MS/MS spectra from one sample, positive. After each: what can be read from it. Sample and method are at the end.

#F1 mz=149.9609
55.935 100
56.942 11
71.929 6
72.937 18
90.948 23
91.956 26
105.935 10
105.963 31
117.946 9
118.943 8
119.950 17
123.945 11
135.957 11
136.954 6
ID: Reads as inorganic or metal-containing ion. The spectrum may be mixed. Retention 1.0 min. Energy setting: 60.

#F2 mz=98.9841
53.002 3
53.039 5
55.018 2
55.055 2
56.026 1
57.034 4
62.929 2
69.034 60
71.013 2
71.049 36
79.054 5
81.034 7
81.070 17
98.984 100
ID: No confident formula. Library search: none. The spectrum may be mixed. Retention 1.0 min. Energy setting: 60.

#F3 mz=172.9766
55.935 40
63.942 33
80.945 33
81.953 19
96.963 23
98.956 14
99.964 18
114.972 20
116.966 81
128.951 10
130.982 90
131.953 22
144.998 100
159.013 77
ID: Reads as inorganic or metal-containing ion. The spectrum may be mixed. Retention 1.0 min. Energy setting: 60.

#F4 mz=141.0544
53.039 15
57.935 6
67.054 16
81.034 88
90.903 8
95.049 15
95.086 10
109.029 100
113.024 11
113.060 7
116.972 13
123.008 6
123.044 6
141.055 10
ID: Ion C7H9O3+, likely [M+H]+ of C7H8O3; structure open. The spectrum may be mixed. Retention 1.0 min. Energy setting: 60.
Assigned peaks: 53.039 = C4H5+; 67.054 = C5H7+; 81.034 = C5H5O+; 95.049 = C6H7O+; 109.029 = C6H5O2+; 113.024 = C5H5O3+; 113.060 = C6H9O2+; 123.044 = C7H7O2+; 141.055 = C7H9O3+ precursor

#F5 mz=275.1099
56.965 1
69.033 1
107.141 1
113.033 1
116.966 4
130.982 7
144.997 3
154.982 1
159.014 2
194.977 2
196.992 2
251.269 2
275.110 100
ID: Tentative composition C10H20NaO7+. This scan alone may not settle the call. Retention 1.0 min. Energy setting: 60.

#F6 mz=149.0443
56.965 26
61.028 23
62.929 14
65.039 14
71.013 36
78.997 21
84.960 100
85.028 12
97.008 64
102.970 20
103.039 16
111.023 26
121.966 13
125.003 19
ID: Ion C5H9O5+, likely [M+H]+ of C5H8O5; structure open. Some main peaks are unassigned, so the spectrum may be mixed. The spectrum may be mixed. Retention 1.0 min. Energy setting: 60.

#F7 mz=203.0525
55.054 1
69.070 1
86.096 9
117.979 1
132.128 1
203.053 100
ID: No confident formula. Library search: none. Retention 1.1 min. Energy setting: 60.

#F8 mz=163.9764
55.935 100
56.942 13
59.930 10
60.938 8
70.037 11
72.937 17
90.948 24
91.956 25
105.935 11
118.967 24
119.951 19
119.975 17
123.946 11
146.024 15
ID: Reads as inorganic or metal-containing ion. Retention 1.1 min. Energy setting: 60.

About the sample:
Species: Cormus domestica
Instrument: Thermo Q Exactive Orbitrap
Material: fruit
Extract: ethanol:water 4:1
Method: positive mode, data-dependent top5 MS2
Time: T1 (harvest ripening stage 1)
Sample: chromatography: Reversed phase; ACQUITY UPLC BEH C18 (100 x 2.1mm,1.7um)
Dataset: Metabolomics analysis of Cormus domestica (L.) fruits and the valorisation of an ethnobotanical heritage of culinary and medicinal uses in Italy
